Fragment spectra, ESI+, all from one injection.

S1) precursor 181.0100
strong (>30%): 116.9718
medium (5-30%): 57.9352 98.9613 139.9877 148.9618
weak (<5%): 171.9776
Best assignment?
Likely inorganic or metal-containing ion. (p = 0.80). tR 11.4 min.

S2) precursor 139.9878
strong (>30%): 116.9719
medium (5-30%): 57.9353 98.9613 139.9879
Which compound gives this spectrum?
Likely inorganic or metal-containing ion. (p = 0.80). tR 11.5 min.

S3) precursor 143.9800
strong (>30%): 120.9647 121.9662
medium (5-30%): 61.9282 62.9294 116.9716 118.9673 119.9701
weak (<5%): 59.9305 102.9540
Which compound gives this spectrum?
Likely inorganic or metal-containing ion. (p = 0.80). tR 11.5 min.

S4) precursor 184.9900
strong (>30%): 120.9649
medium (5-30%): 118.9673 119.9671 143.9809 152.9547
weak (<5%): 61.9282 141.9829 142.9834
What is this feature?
Likely inorganic or metal-containing ion. (p = 0.80). tR 11.6 min.

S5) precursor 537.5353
strong (>30%): 281.2963 282.2789 [C18H36NO+]
medium (5-30%): 299.3055 [C18H39N2O+]
weak (<5%): 53.9390 56.9951 107.9908 123.0839 321.3392 361.1501
What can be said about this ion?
Likely N-[2-(hexadecanoylamino)ethyl]hexadecanamide, CCCCCCCCCCCCCCCC(=O)NCCNC(=O)CCCCCCCCCCCCCCC or a close isomer (C34H68N2O2, [M+H]+). Likely class: Fatty Acyls. (p = 0.72). tR 11.7 min.
Chance of each structure for C34H68N2O2 [M+H]+: N-[2-(hexadecanoylamino)ethyl]hexadecanamide, CCCCCCCCCCCCCCCC(=O)NCCNC(=O)CCCCCCCCCCCCCCC, p=0.72 | 2-hexyl-N-[2-(2-hexyldecanoylamino)ethyl]decanamide, CCCCCCCCC(CCCCCC)C(=O)NCCNC(=O)C(CCCCCC)CCCCCCCC, p=0.04 | none of these, p=0.24

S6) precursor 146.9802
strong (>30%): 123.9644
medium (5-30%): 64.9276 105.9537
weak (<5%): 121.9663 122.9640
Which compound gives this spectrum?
Likely inorganic or metal-containing ion. (p = 0.80). tR 11.7 min.

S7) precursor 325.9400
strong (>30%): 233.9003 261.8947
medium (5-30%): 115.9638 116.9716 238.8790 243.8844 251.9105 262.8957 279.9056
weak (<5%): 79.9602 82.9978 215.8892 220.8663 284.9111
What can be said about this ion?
Likely inorganic or metal-containing ion. (p = 0.80). tR 11.7 min.

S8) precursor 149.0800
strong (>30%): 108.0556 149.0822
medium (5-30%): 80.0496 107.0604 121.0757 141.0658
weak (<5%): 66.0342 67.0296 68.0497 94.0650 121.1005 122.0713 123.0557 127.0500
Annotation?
By mass alone: 121.0757 C7H9N2+, 80.0496 C5H6N+, 68.0497 C4H6N+, 67.0296 C3H3N2+, 66.0342 C4H4N+. tR 11.7 min.

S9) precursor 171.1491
strong (>30%): 72.0447 [C3H6NO+ loss of C6H13N] 89.0709 [C3H9N2O+ loss of C6H10] 130.0608 171.1489 [precursor]
medium (5-30%): 69.0704 [C5H9+] 72.9376 83.0860 [C6H11+ loss of C3H8N2O] 116.9721 147.9689
weak (<5%): 53.0547
What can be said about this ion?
Tentatively 3-Cyclohexyl-1,1-dimethylurea, CN(C)C(=O)NC1CCCCC1 (C9H18N2O, [M+H]+). (p = 0.52). tR 11.7 min.
Chance of each structure for C9H18N2O [M+H]+: 3-Cyclohexyl-1,1-dimethylurea, CN(C)C(=O)NC1CCCCC1, p=0.52 | none of these, p=0.48

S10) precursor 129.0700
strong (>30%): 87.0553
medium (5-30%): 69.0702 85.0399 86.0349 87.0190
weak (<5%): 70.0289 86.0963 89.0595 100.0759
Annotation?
Best ion formula, uncertain: C10H9+. This spectrum alone may not be enough to confirm it. Some main peaks are unassigned, so the spectrum may be mixed. tR 11.7 min.

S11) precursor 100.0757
strong (>30%): 58.0656 [C3H8N+ loss of C2H2O] 59.0608 60.0448 [C2H6NO+ loss of C3H4] 84.0445 [C4H6NO+ loss of CH4] 100.0756 [precursor]
medium (5-30%): 56.0499 [C3H6N+ loss of C2H4O] 57.0452 72.0446 [C3H6NO+ loss of C2H4] 82.0653 [C5H8N+ loss of H2O] 83.0241
weak (<5%): 72.0810 [C4H10N+ loss of CO]
Annotation?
Ion C5H10NO+, likely [M+H]+ of C5H9NO; structure open. (p = 0.86). tR 11.7 min.
Chance of each structure for C5H9NO [M+H]+: N-[(Z)-prop-1-enyl]acetamide, CC=CNC(C)=O, p=0.07 | N-prop-1-en-2-ylacetamide, C=C(C)NC(C)=O, p=0.05 | none of these, p=0.88

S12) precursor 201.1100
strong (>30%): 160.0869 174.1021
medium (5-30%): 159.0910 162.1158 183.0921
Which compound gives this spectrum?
Not annotated. tR 11.7 min.

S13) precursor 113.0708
strong (>30%): 69.0450 [C3H5N2+ loss of C2H4O] 113.0708 [precursor]
medium (5-30%): 59.0608 [C2H7N2+ loss of C3H2O] 83.0604 [C4H7N2+ loss of CH2O]
weak (<5%): 71.0606 72.0810 72.9373
What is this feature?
Tentatively OCCn1ccnc1 (C5H8N2O, [M+H]+). Likely class: Azoles. (p = 0.57). tR 11.8 min.
Chance of each structure for C5H8N2O [M+H]+: OCCn1ccnc1, p=0.57 | none of these, p=0.43

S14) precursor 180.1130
strong (>30%): 116.9718 138.1024 [C7H12N3+ loss of C2H2O] 180.1128 [precursor]
medium (5-30%): 97.0760 [C5H9N2+ loss of C4H5NO] 121.0759 [C7H9N2+ loss of C2H5NO] 138.0911 [C8H12NO+ loss of CH2N2] 139.0862 [C7H11N2O+ loss of C2H3N] 139.0974 139.9877 155.9745 162.1022 [C9H12N3+ loss of H2O] 163.0859 [C9H11N2O+ loss of NH3] 163.0979 166.0777
Which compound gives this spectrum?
Ion formula C9H14N3O+; adduct and structure open. (p = 0.99). tR 11.8 min.

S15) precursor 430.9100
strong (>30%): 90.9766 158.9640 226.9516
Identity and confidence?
Likely inorganic or metal-containing ion. (p = 0.80). tR 11.8 min.

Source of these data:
Source: Homo sapiens
Instrument: Q Exactive
Preparation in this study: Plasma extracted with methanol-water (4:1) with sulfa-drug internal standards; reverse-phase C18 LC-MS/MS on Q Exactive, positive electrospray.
Extract: methanol-water (4:1)
Material: blood plasma
Method: C18 positive mode Q Exactive
Sampling clock time: 23:15
Time: Visit2
Clinical group: sleep deprivation
Study: ONR Primary - Human-Plasma
Accession: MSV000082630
